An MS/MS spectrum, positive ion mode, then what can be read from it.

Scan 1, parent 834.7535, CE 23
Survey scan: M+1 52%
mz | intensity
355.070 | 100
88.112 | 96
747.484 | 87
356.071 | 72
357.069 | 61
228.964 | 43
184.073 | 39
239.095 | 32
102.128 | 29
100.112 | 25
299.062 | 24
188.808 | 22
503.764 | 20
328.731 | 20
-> Unassigned. Retention time: 10.7 min.

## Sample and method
Species: Homo sapiens
MS platform: Thermo Orbitrap Exploris 240
Strain: HFF-hTERT fibroblasts
Time: 24 hours post infection
Material: cultured fibroblast cells
Treatment: HCMV infection (TB40/E-GFP)
Dataset: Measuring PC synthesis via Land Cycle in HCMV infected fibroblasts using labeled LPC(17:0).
